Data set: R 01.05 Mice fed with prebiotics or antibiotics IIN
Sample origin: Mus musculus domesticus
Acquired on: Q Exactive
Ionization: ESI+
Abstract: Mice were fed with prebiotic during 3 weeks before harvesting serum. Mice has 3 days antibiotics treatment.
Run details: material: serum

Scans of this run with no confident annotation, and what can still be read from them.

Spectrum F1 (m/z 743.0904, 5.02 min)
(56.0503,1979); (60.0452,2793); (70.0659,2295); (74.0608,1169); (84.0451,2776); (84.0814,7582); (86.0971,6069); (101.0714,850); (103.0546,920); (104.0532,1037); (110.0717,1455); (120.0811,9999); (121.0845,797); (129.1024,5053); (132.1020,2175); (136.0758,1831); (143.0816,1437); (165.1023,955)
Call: Fragments with one fitting formula: 143.0816 C6H11N2O2+, 120.0811 C8H10N+, 110.0717 C5H8N3+, 103.0546 C8H7+, 101.0714 C4H9N2O+, 86.0971 C5H12N+, 84.0814 C5H10N+, 84.0451 C4H6NO+, 74.0608 C3H8NO+, 70.0659 C4H8N+, 60.0452 C2H6NO+, 56.0503 C3H6N+. Commonly read as 120.0811 (phenylalanine immonium), 86.0971 (leucine or isoleucine immonium), 84.0814 (lysine or pipecolate immonium), though other structures fit. Formula: undetermined. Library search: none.

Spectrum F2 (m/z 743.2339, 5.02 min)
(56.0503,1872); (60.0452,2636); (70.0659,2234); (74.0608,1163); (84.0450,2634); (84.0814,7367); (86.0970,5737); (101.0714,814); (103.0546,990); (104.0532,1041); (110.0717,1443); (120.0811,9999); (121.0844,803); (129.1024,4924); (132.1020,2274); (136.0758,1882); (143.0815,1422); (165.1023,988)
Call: Fragments with one fitting formula: 143.0815 C6H11N2O2+, 120.0811 C8H10N+, 110.0717 C5H8N3+, 103.0546 C8H7+, 101.0714 C4H9N2O+, 86.0970 C5H12N+, 84.0814 C5H10N+, 84.0450 C4H6NO+, 74.0608 C3H8NO+, 70.0659 C4H8N+, 60.0452 C2H6NO+, 56.0503 C3H6N+. Commonly read as 120.0811 (phenylalanine immonium), 86.0970 (leucine or isoleucine immonium), 84.0814 (lysine or pipecolate immonium), though other structures fit. Formula: undetermined. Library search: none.

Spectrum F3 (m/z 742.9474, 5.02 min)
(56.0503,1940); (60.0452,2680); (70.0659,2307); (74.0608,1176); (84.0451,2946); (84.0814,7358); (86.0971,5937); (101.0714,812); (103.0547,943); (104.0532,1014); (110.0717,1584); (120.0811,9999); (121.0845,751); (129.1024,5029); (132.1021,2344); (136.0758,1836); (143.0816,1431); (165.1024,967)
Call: Fragments with one fitting formula: 143.0816 C6H11N2O2+, 120.0811 C8H10N+, 110.0717 C5H8N3+, 103.0547 C8H7+, 101.0714 C4H9N2O+, 86.0971 C5H12N+, 84.0814 C5H10N+, 84.0451 C4H6NO+, 74.0608 C3H8NO+, 70.0659 C4H8N+, 60.0452 C2H6NO+, 56.0503 C3H6N+. Commonly read as 120.0811 (phenylalanine immonium), 110.0717 (histidine immonium), 86.0971 (leucine or isoleucine immonium), though other structures fit. Formula: undetermined. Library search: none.

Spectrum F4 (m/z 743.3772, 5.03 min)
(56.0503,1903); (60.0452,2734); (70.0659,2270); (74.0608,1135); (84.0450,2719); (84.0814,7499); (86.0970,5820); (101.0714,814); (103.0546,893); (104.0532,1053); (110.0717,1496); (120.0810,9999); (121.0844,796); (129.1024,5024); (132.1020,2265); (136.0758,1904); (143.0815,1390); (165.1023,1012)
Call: Fragments with one fitting formula: 143.0815 C6H11N2O2+, 120.0810 C8H10N+, 110.0717 C5H8N3+, 103.0546 C8H7+, 101.0714 C4H9N2O+, 86.0970 C5H12N+, 84.0814 C5H10N+, 84.0450 C4H6NO+, 74.0608 C3H8NO+, 70.0659 C4H8N+, 60.0452 C2H6NO+, 56.0503 C3H6N+. Commonly read as 120.0810 (phenylalanine immonium), 86.0970 (leucine or isoleucine immonium), 84.0814 (lysine or pipecolate immonium), though other structures fit. Formula candidates: C41H55N6O3S2+, score 0.22. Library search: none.

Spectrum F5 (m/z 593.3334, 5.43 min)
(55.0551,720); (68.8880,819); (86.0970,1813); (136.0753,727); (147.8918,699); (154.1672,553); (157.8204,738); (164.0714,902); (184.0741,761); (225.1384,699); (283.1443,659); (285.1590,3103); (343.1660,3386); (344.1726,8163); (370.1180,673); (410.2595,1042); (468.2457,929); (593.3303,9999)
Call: Fragments with one fitting formula: 86.0970 C5H12N+, 55.0551 C4H7+. Formula: undetermined. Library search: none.

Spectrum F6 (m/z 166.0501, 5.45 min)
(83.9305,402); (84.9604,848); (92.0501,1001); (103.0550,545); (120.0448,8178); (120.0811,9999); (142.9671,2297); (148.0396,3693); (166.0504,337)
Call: Likely formula C8H7NO3 ([M+H]+, ion C8H8NO3+). Confidence 0.95.
Annotated peaks: 166.0504: precursor; 148.0396: C8H6NO2+ (H2O lost); 120.0448: C7H6NO+ (CH2O2 lost); 92.0501: C6H6N+ (C2H2O3 lost)
Chance of each structure for C8H7NO3 [M+H]+: Formylanthranilic acid, O=CNc1ccccc1C(=O)O (48%); Isatinic acid, Nc1ccccc1C(=O)C(=O)O (11%); 2-Hydroxy-4H-benzo[1,4]oxazin-3-one, O=C1Nc2ccccc2OC1O (9%); something else (32%)

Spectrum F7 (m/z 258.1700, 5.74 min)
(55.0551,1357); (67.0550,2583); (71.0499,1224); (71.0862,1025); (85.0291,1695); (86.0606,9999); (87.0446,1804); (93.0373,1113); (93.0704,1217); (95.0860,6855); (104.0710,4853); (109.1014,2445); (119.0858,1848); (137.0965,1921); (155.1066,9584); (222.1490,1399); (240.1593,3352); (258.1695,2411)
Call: Likely formula C13H23NO4 ([M+H]+, ion C13H24NO4+). Confidence 0.87.
Annotated peaks: 258.1695: precursor; 222.1490: C13H20NO2+ (2 H2O lost); 155.1066: C9H15O2+; 137.0965: C9H13O+; 119.0858: C9H11+; 109.1014: C8H13+; 104.0710: C4H10NO2+; 95.0860: C7H11+; 93.0704: C7H9+; 87.0446: C4H7O2+; 86.0606: C4H8NO+; 85.0291: C4H5O2+; 71.0862: C5H11+; 71.0499: C4H7O+; 67.0550: C5H7+; 55.0551: C4H7+

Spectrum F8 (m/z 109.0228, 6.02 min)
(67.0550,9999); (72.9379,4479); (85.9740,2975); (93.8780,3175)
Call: Reads as inorganic or metal-containing ion. Confidence 0.65.

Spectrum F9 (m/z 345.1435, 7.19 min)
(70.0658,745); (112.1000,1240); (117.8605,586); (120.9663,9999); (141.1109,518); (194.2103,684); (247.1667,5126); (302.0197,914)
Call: Mass differences fit H3PO4 to 247.1667. Fragments with one fitting formula: 70.0658 C4H8N+. Formula: undetermined. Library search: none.

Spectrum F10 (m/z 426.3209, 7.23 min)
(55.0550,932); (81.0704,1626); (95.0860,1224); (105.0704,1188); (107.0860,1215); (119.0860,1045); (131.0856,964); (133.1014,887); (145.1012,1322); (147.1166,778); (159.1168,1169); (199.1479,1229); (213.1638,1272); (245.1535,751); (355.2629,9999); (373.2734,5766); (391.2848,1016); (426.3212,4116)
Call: [M+NH4]+ of C24H40O5; best candidate, uncertain: cholic acid, CC(CCC(=O)O)C1CCC2C3C(O)CC4CC(O)CCC4(C)C3CC(O)C12C.

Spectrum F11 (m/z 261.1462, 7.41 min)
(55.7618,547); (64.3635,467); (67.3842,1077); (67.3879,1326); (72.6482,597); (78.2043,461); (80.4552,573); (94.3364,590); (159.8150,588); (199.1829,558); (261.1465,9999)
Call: Ion formula C14H22NaO3+; adduct and structure open. Another ion of the same compound would help confirm this.

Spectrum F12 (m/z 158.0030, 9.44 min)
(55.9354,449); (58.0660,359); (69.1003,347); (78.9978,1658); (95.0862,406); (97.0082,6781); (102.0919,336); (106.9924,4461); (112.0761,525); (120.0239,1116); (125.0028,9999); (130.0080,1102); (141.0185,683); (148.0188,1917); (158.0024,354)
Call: Mass differences fit CO to 130.0080. Formula: undetermined. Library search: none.

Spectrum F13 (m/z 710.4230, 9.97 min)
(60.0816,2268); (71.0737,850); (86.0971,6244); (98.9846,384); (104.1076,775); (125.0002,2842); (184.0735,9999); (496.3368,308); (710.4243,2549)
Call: Tentatively CCCCCOC(=O)CCCCCCC(=O)OCC(COP(=O)([O-])OCC[N+](C)(C)C)OC(=O)CCCCCCC(=O)OCCCCC or a related isomer (C34H64NO12P, [M+H]+). Class: Glycerophospholipids. Confidence 0.52.
Annotated peaks: 710.4243: precursor; 184.0735: C5H15NO4P+; 125.0002: C2H6O4P+; 104.1076: C5H14NO+; 86.0971: C5H12N+; 60.0816: C3H10N+
Chance of each structure for C34H64NO12P [M+H]+: CCCCCOC(=O)CCCCCCC(=O)OCC(COP(=O)([O-])OCC[N+](C)(C)C)OC(=O)CCCCCCC(=O)OCCCCC (26%); CCCCCCCCOC(=O)CCCCCCCC(=O)OCC(COP(=O)([O-])OCC[N+](C)(C)C)OC(=O)CCCCCCCC(=O)O (in silico) (3%); something else (71%)

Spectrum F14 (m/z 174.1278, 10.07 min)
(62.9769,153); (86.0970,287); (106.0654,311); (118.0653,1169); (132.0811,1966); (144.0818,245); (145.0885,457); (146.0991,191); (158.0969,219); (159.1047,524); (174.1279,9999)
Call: Likely 2,2,4-Trimethyl-1,2-dihydroquinoline, CC1=CC(C)(C)Nc2ccccc21 (C12H15N, [M+H]+). Class: Quinolines and derivatives. Confidence 0.86.
Annotated peaks: 174.1279: precursor; 159.1047: C11H13N+•; 158.0969: C11H12N+ (CH4 lost); 145.0885: C10H11N+•; 144.0818: C10H10N+ (C2H6 lost); 132.0811: C9H10N+ (C3H6 lost); 118.0653: C8H8N+ (C4H8 lost); 106.0654: C7H8N+ (C5H8 lost); 86.0970: C5H12N+ (C7H4 lost)
Chance of each structure for C12H15N [M+H]+: 2,2,4-Trimethyl-1,2-dihydroquinoline, CC1=CC(C)(C)Nc2ccccc21 (86%); something else (14%)

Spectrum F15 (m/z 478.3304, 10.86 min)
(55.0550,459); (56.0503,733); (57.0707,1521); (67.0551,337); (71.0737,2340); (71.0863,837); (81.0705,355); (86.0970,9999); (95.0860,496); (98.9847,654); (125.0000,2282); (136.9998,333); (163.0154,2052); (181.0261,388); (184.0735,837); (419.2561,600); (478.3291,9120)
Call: Probably LPC 16:0, C24H50NO7P, as [M+H-H2O]+. Confidence 0.80.
Annotated peaks: 478.3291: precursor; 419.2561: C21H40O6P+ (C3H9N lost); 184.0735: C5H15NO4P+; 163.0154: C5H8O4P+; 125.0000: C2H6O4P+; 98.9847: H4O4P+; 95.0860: C7H11+; 86.0970: C5H12N+; 71.0863: C5H11+; 57.0707: C4H9+; 56.0503: C3H6N+; 55.0550: C4H7+

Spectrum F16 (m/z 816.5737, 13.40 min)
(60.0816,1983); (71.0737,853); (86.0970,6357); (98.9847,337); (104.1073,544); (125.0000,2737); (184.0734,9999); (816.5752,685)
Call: Tentative composition C44H83NO10P+. Confidence 0.81.
Annotated peaks: 816.5752: precursor; 184.0734: C5H15NO4P+; 125.0000: C2H6O4P+; 104.1073: C5H14NO+; 86.0970: C5H12N+; 60.0816: C3H10N+

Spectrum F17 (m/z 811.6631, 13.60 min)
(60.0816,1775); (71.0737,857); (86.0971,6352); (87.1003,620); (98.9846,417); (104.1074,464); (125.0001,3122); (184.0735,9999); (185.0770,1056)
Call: Fragments with one fitting formula: 86.0971 C5H12N+, 60.0816 C3H10N+. Formula: undetermined. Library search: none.

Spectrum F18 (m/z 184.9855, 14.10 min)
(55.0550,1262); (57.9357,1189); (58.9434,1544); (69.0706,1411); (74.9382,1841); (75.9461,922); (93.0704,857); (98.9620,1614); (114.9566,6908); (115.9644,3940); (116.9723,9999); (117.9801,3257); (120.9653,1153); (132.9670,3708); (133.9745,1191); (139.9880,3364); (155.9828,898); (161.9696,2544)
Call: Reads as inorganic or metal-containing ion. Confidence 0.80.

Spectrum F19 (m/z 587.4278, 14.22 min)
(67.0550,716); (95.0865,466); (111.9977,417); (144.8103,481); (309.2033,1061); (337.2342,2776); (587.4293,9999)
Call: Fragments with one fitting formula: 95.0865 C7H11+, 67.0550 C5H7+. Formula: undetermined. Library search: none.

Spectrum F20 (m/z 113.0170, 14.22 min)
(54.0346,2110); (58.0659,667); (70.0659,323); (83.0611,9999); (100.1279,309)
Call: Fragments with one fitting formula: 54.0346 C3H4N+. Formula: undetermined. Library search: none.

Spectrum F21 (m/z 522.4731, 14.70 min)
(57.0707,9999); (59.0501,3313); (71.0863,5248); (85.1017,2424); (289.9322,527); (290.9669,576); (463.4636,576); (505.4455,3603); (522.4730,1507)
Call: Likely formula C29H60O6 ([M+NH4]+, ion C29H64NO6+). Class: Organooxygen compounds. Confidence 0.79.
Annotated peaks: 522.4730: precursor; 85.1017: C6H13+; 71.0863: C5H11+; 59.0501: C3H7O+; 57.0707: C4H9+

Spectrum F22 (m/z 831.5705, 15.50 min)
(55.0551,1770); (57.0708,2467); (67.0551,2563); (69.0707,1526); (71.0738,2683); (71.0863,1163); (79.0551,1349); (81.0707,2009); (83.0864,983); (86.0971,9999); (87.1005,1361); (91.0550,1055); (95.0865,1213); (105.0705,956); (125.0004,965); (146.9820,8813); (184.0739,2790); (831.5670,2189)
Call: Probably PC 38:5, C46H82NO8P, as [M+Na]+. The selected precursor is its M+1 isotope peak. Confidence 0.74.

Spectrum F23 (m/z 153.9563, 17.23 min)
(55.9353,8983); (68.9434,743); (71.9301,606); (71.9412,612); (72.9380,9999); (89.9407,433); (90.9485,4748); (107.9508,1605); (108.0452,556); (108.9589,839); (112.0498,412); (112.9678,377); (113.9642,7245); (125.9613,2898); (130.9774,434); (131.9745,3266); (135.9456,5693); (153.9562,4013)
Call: Reads as inorganic or metal-containing ion. Confidence 0.80.
